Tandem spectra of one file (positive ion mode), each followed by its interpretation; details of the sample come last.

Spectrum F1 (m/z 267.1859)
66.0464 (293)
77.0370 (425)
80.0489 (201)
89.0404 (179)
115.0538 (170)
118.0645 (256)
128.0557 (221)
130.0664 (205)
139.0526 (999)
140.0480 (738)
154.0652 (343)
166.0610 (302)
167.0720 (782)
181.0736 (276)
Likely calcium adduct ion: CaC14H29NO+. (p = 0.55). Retention 1.8 min.

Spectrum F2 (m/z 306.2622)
54.0318 (263)
54.0455 (408)
55.0545 (383) "C4H7+"
56.0507 (903) "C3H6N+"
57.0671 (331)
58.0660 (577) "C3H8N+"
59.0669 (163)
68.0506 (324) "C4H6N+"
70.0652 (999) "C4H8N+"
77.0375 (244) "C6H5+"
80.0474 (255)
84.0426 (206) "C4H6NO+"
102.0967 (433)
154.1582 (363) "C10H20N+"
The ion is C16H36NO4+. This scan alone may not settle the call. (p = 0.97). Retention 1.4 min.

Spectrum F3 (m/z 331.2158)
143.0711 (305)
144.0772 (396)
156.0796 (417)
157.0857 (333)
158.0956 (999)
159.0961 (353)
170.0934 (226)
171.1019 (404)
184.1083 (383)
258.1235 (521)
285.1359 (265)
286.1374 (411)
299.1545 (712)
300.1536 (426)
Best ion formula, uncertain: C23H27N2+. This scan alone may not settle the call. Much of the strong signal is not assigned to this ion. Retention 1.8 min.

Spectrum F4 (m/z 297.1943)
51.0221 (345) "C4H3+"
65.0369 (286) "C5H5+"
77.0373 (999) "C6H5+"
80.0491 (188) "C5H6N+"
91.0537 (658) "C7H7+"
92.0479 (169) "C6H6N+"
93.0597 (246)
108.0659 (217)
117.0547 (163)
134.0623 (220)
166.0614 (227)
167.0728 (778)
168.0724 (214)
181.0681 (199)
C19H25N2O+; most likely C19H24N2O as [M+H]+. No structure assigned. This scan alone may not settle the call. (p = 0.72). Retention 1.6 min.

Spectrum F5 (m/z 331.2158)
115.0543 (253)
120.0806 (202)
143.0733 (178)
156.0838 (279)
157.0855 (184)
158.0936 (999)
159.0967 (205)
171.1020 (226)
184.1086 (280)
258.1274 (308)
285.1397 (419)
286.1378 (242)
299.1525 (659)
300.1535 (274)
Best ion formula, uncertain: C23H27N2+. This scan alone may not settle the call. Much of the strong signal is not assigned to this ion. Retention 1.8 min.

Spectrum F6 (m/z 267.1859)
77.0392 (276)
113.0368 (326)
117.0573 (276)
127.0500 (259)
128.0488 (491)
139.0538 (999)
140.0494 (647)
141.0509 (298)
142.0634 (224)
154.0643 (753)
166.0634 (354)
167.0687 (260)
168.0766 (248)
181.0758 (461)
Likely calcium adduct ion: CaC14H29NO+. (p = 0.55). Retention 1.7 min.

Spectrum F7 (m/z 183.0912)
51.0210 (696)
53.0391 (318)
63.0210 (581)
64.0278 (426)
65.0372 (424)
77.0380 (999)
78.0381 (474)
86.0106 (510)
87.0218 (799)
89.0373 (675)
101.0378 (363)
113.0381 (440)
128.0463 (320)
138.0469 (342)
The ion is C12H11N2+. This scan alone may not settle the call. Much of the strong signal is not assigned to this ion. Retention 1.7 min.

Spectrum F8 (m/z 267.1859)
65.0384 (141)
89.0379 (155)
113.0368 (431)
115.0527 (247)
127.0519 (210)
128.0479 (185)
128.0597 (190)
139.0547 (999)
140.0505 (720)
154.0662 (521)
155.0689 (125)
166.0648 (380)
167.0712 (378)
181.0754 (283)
Likely calcium adduct ion: CaC14H29NO+. (p = 0.55). Retention 1.7 min.

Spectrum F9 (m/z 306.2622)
55.0524 (999) "C4H7+"
56.0480 (313) "C3H6N+"
57.0559 (296)
57.0698 (308) "C4H9+"
66.0455 (230)
68.9951 (313)
70.0649 (179) "C4H8N+"
78.0403 (161)
79.0536 (364) "C6H7+"
81.0651 (376)
94.0657 (142) "C6H8N+"
116.0610 (144)
130.0588 (249)
163.0951 (133) "C7H15O4+"
C16H36NO4+; most likely C16H35NO4 as [M+H]+. No structure assigned. This scan alone may not settle the call. (p = 0.74). Retention 1.4 min.
Chance of each structure for C16H35NO4 [M+H]+: 2-[2-[2-(2-hydroxyethoxy)ethyl-octylamino]ethoxy]ethanol, CCCCCCCCN(CCOCCO)CCOCCO, p=0.14 | none of these, p=0.86

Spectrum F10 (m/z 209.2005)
53.0360 (156)
55.0537 (999) "C4H7+"
56.0554 (44)
77.0359 (248)
95.0639 (57)
The ion is C13H25N2+. This scan alone may not settle the call. (p = 0.93). Retention 1.5 min.

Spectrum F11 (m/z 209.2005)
53.0374 (110) "C4H5+"
55.0535 (999) "C4H7+"
56.0587 (230)
81.0727 (327)
107.0470 (506)
166.0615 (83)
Best ion formula, uncertain: C13H25N2+. (p = 0.74). Retention 1.5 min.
Chance of each structure for C13H24N2 [M+H]+: 1-N,2-N-di(propan-2-yl)cycloheptane-1,2-diimine, CC(C)N=C1CCCCCC1=NC(C)C, p=0.20 | 2-methyl-1,4-bis(2-methylprop-1-enyl)piperazine, CC(C)=CN1CCN(C=C(C)C)C(C)C1, p=0.04 | C=CCCC1CCCCCC1=NN(C)C, p=0.04 | none of these, p=0.72

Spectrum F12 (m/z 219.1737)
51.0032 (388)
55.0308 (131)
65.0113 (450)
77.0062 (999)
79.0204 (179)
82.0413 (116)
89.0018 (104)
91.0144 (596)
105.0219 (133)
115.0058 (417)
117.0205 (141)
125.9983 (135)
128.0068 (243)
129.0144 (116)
The ion is C15H23O+. This scan alone may not settle the call. Much of the strong signal is not assigned to this ion. Retention 1.8 min.

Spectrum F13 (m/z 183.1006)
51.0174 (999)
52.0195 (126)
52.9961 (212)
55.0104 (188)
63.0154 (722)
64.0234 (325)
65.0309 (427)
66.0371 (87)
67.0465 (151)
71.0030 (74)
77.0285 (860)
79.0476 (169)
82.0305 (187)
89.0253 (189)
Best ion formula, uncertain: C10H15O3+. This scan alone may not settle the call. Much of the strong signal is not assigned to this ion. Retention 1.6 min.

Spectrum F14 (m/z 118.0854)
50.0127 (182)
51.0220 (999) "C4H3+"
55.9363 (117)
58.0654 (926) "C3H8N+"
61.0076 (400)
62.0141 (539)
62.9283 (132)
63.0213 (97)
63.9411 (135)
75.0223 (394)
Best ion formula, uncertain: C5H12NO2+. (p = 0.64). Retention 1.5 min.

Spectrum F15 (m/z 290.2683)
55.0527 (290) "C4H7+"
56.0504 (270) "C3H6N+"
57.0689 (905) "C4H9+"
58.0644 (300) "C3H8N+"
70.0641 (999) "C4H8N+"
74.0604 (36)
119.0580 (190)
125.0348 (40)
127.0542 (146)
165.0630 (86)
182.0909 (143)
190.0594 (119)
[M+H]+ of C16H35NO3; a weak lead is 2-[decyl-[2-(2-hydroxyethoxy)ethyl]amino]ethanol, CCCCCCCCCCN(CCO)CCOCCO or something close to it. (p = 0.51). Retention 1.7 min.
Chance of each structure for C16H35NO3 [M+H]+: 2-[decyl-[2-(2-hydroxyethoxy)ethyl]amino]ethanol, CCCCCCCCCCN(CCO)CCOCCO, p=0.43 | 2-[2-decoxyethyl(2-hydroxyethyl)amino]ethanol, CCCCCCCCCCOCCN(CCO)CCO, p=0.30 | none of these, p=0.27

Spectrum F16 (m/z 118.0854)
50.0125 (468)
51.0214 (999) "C4H3+"
55.9365 (46)
56.0475 (109)
58.0644 (452) "C3H8N+"
62.0153 (73)
62.9292 (158)
63.0203 (407)
65.0120 (158)
74.0131 (51)
90.9042 (94)
The ion is C5H12NO2+. This scan alone may not settle the call. (p = 0.97). Retention 1.6 min.

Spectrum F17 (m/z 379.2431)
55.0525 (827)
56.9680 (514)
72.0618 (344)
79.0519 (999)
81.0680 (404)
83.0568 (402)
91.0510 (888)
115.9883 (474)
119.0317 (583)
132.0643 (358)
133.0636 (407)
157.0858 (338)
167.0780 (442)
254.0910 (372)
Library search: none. Formula: undetermined. Small ions: 132.0643 C5H10NO3+, 55.0525 C4H7+. Retention 1.6 min.

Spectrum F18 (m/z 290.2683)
55.0402 (314)
56.0502 (330) "C3H6N+"
57.0711 (896) "C4H9+"
68.0534 (52)
70.0625 (999)
88.0724 (333)
118.0630 (110)
131.0766 (245)
C16H36NO3+; most likely C16H35NO3 as [M+H]+. No structure assigned. (p = 0.92). Retention 1.7 min.
Chance of each structure for C16H35NO3 [M+H]+: 2-[decyl-[2-(2-hydroxyethoxy)ethyl]amino]ethanol, CCCCCCCCCCN(CCO)CCOCCO, p=0.43 | 2-[2-decoxyethyl(2-hydroxyethyl)amino]ethanol, CCCCCCCCCCOCCN(CCO)CCO, p=0.20 | none of these, p=0.37

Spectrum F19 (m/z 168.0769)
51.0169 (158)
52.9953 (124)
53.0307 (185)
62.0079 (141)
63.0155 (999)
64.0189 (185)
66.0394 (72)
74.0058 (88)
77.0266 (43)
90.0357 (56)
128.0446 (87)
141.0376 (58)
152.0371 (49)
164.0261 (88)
Best ion formula, uncertain: C7H10N3O2+. This scan alone may not settle the call. Much of the strong signal is not assigned to this ion. Retention 1.6 min.

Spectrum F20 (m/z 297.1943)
65.0388 (474) "C5H5+"
77.0374 (999) "C6H5+"
80.0480 (444) "C5H6N+"
91.0552 (350) "C7H7+"
95.0381 (266)
107.0590 (310) "C6H7N2+"
108.0676 (295)
115.0489 (233)
141.0490 (191)
143.0712 (269)
156.0829 (205)
166.0661 (334) "C12H8N+"
167.0738 (852)
168.0761 (492)
C19H25N2O+; most likely C19H24N2O as [M+H]+. No structure assigned. (p = 0.88). Retention 1.7 min.

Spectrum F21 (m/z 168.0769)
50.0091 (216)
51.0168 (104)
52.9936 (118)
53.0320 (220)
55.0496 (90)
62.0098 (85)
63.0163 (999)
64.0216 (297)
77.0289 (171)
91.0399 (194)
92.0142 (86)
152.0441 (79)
Best ion formula, uncertain: C7H10N3O2+. This scan alone may not settle the call. Much of the strong signal is not assigned to this ion. Retention 1.6 min.

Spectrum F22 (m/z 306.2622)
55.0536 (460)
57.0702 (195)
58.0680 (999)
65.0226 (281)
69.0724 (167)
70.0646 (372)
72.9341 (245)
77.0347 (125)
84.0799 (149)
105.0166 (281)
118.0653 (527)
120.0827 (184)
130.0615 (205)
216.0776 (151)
The ion is C16H36NO4+. This scan alone may not settle the call. Retention 1.4 min.

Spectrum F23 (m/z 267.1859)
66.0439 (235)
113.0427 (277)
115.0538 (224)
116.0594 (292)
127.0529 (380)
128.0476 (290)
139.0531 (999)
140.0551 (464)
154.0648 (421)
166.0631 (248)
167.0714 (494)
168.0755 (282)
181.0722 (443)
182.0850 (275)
Likely calcium adduct ion: CaC14H29NO+. (p = 0.55). Retention 1.7 min.

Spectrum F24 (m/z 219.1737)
53.0375 (263) "C4H5+"
55.0525 (358) "C4H7+"
65.0371 (295) "C5H5+"
77.0389 (575) "C6H5+"
78.0426 (245)
79.0533 (170) "C6H7+"
91.0525 (999) "C7H7+"
105.0686 (212) "C8H9+"
115.0520 (747)
116.0635 (158)
127.0554 (319)
128.0610 (209)
129.0424 (313)
141.0735 (197)
C15H23O+; most likely C15H22O as [M+H]+. No structure assigned. This scan alone may not settle the call. (p = 0.87). Retention 1.8 min.

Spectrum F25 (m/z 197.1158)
50.0075 (116)
51.0218 (479) "C4H3+"
52.0294 (105)
63.0227 (219) "C5H3+"
65.0410 (135)
67.0528 (177) "C5H7+"
68.0450 (170)
77.0379 (999) "C6H5+"
78.0449 (247)
91.0572 (130)
101.0349 (119)
114.0449 (96)
117.0675 (168)
128.0502 (117)
Best ion formula, uncertain: C11H17O3+. (p = 0.73). Retention 1.4 min.

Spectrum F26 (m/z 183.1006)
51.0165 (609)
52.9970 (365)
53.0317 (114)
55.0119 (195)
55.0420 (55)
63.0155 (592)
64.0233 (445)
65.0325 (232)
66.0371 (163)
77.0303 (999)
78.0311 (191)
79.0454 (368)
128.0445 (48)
Best ion formula, uncertain: C10H15O3+. This scan alone may not settle the call. Much of the strong signal is not assigned to this ion. Retention 1.6 min.

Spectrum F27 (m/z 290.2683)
53.0375 (667) "C4H5+"
55.0410 (427)
55.0571 (184)
56.0487 (777) "C3H6N+"
57.0700 (999) "C4H9+"
58.0635 (177) "C3H8N+"
70.0648 (918) "C4H8N+"
71.0683 (196)
88.0159 (122)
88.0521 (384)
88.0710 (126)
93.0550 (873) "C3H9O3+"
128.0618 (152)
C16H36NO3+; most likely C16H35NO3 as [M+H]+. No structure assigned. Likely class: Fatty Acyls. (p = 0.76). Retention 1.7 min.
Chance of each structure: 16-hydroxypalmitic acid, O=C(O)CCCCCCCCCCCCCCCO as [M+NH4]+, p=0.11 | 2-[decyl(2-hydroxyethyl)amino]butane-1,4-diol, CCCCCCCCCCN(CCO)C(CO)CCO as [M+H]+, p=0.04 | none of these, p=0.85

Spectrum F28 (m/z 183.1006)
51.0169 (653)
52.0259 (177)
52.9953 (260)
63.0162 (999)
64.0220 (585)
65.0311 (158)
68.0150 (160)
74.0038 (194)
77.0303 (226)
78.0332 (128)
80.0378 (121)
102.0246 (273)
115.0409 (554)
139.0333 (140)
Best ion formula, uncertain: C10H15O3+. This scan alone may not settle the call. Much of the strong signal is not assigned to this ion. Retention 1.6 min.

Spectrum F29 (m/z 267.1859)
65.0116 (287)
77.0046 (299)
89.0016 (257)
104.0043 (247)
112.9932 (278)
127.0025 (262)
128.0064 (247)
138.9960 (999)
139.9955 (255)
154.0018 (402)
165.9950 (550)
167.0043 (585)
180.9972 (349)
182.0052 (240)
Best ion formula, uncertain: C18H23N2+. This scan alone may not settle the call. Much of the strong signal is not assigned to this ion. Retention 1.7 min.

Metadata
Source: Antarctic bacteria
Acquired on: Agilent QTOF
Treatment: lipopolysaccharide (LPS)
Medium: CGA
Data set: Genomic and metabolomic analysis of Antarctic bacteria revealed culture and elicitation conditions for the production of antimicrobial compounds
Keywords: Metabolome, Antarctic, Bacteria
